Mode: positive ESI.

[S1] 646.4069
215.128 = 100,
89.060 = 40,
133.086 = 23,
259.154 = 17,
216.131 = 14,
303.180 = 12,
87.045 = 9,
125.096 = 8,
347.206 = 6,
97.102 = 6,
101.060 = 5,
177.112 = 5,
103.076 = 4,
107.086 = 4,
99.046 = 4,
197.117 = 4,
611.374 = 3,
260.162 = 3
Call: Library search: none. No confident formula. By mass alone: 125.096 C8H13O+, 101.060 C5H9O2+, 97.102 C7H13+, 89.060 C4H9O2+, 87.045 C4H7O2+. Commonly read as 89.060 (polyethylene glycol unit), though other structures fit. It comes off at 3.5 min.

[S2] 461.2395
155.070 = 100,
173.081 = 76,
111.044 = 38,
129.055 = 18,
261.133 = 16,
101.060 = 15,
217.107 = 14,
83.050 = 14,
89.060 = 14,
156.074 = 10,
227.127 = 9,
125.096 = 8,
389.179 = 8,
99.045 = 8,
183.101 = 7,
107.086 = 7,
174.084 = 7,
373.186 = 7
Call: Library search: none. Formula candidates: C22H37O10+ 0.49. By mass alone: 129.055 C6H9O3+, 111.044 C6H7O2+, 107.086 C8H11+, 101.060 C5H9O2+, 99.045 C5H7O2+, 89.060 C4H9O2+, 83.050 C5H7O+. It comes off at 3.5 min.

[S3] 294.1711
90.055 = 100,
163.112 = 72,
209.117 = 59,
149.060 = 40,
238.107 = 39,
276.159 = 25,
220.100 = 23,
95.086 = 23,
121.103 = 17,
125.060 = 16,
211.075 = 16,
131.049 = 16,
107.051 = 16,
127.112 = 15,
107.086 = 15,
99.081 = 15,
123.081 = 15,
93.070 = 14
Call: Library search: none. Formula candidates: C16H24NO4+ 0.69. Top candidate: [M+H]+ of C16H23NO4. If C16H24NO4+: assigned ions: 276.159 C16H22NO3+, 238.107 C12H16NO4+, 209.117 C12H17O3+, 163.112 C11H15O+, 149.060 C9H9O2+, 131.049 C9H7O+, 127.112 C8H15O+, 125.060 C7H9O2+, 123.081 C8H11O+, 107.086 C8H11+, 99.081 C6H11O+, 95.086 C7H11+, 93.070 C7H9+, 90.055 C3H8NO2+. It comes off at 3.6 min.

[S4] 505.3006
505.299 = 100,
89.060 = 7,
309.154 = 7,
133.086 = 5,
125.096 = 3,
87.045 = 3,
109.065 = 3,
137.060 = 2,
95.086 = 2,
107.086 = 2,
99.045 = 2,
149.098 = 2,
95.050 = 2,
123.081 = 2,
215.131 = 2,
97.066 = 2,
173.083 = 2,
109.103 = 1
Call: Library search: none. No confident formula. By mass alone: 125.096 C8H13O+, 123.081 C8H11O+, 109.065 C7H9O+, 107.086 C8H11+, 99.045 C5H7O2+, 95.086 C7H11+, 95.050 C6H7O+, 89.060 C4H9O2+. Commonly read as 89.060 (polyethylene glycol unit), though other structures fit. It comes off at 3.6 min.

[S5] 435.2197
89.060 = 100 = C4H9O2+,
173.081 = 66 = C8H13O4+,
155.070 = 57 = C8H11O3+,
111.044 = 50 = C6H7O2+,
133.086 = 49,
129.055 = 47 = C6H9O3+,
173.118 = 47 = C9H17O3+,
377.238 = 46,
417.262 = 43,
125.096 = 43 = C8H13O+,
201.115 = 41,
109.102 = 40 = C8H13+,
217.111 = 38,
101.060 = 37 = C5H9O2+,
167.073 = 35,
88.040 = 34,
217.147 = 33,
335.184 = 30 = C19H27O5+
Call: C20H35O10+; most likely C20H34O10 as [M+H]+. No structure assigned. This scan alone may not settle the call. Estimated probability 0.75. It comes off at 3.6 min.

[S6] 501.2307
501.229 = 100 = C22H38NaO11+ precursor,
89.060 = 47 = C4H9O2+,
183.138 = 27 = C11H19O2+,
133.086 = 24,
99.044 = 11 = C5H7O2+,
139.112 = 11 = C9H15O+,
177.115 = 11,
87.045 = 9 = C4H7O2+,
121.101 = 9 = C9H13+,
125.096 = 8 = C8H13O+,
193.049 = 7 = C10H9O4+,
95.086 = 7 = C7H11+,
101.060 = 6 = C5H9O2+,
93.070 = 6 = C7H9+,
103.076 = 6 = C5H11O2+,
251.056 = 6 = C12H11O6+,
149.098 = 6,
95.050 = 6 = C6H7O+
Call: C22H38NaO11+; most likely C22H38O11 as [M+Na]+. No structure assigned. This ion alone may not settle the call. Estimated probability 0.86. It comes off at 3.6 min.

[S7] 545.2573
545.257 = 100 = C24H42NaO12+ precursor,
183.138 = 12 = C11H19O2+,
89.060 = 11 = C4H9O2+,
133.086 = 7,
139.112 = 6 = C9H15O+,
121.101 = 2 = C9H13+,
184.141 = 2,
87.045 = 2 = C4H7O2+,
201.148 = 2 = C11H21O3+,
81.070 = 2 = C6H9+,
177.112 = 2 = C8H17O4+,
99.044 = 2 = C5H7O2+,
93.070 = 2 = C7H9+,
257.099 = 2 = C10H18NaO6+,
245.175 = 1 = C13H25O4+,
311.146 = 1 = C14H24NaO6+,
95.086 = 1 = C7H11+,
125.096 = 1 = C8H13O+
Call: [M+Na]+ of C24H42O12; a weak lead is COCCOCCOC(=O)CCCCC(=O)OCCOC(=O)CCCCC(=O)OCCOCCOC or something close to it. This ion alone may not settle the call. Estimated probability 0.51. It comes off at 3.6 min.

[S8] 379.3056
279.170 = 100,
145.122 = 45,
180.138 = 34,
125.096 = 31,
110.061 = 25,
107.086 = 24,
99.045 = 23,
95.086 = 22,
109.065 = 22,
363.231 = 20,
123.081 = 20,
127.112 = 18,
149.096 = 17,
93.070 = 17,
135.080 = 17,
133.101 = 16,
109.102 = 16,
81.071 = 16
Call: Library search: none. No confident formula. By mass alone: 127.112 C8H15O+, 123.081 C8H11O+, 110.061 C6H8NO+, 109.102 C8H13+, 109.065 C7H9O+, 107.086 C8H11+, 99.045 C5H7O2+, 95.086 C7H11+, 93.070 C7H9+, 81.071 C6H9+. It comes off at 3.6 min.

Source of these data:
Listed for the study as a whole: Homo sapiens, environmental samples
Acquired on: Orbitrap (Q-Exactive)
Study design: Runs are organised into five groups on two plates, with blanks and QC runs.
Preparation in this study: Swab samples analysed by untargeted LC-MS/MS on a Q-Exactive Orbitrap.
Sample metadata: material: swab
Repository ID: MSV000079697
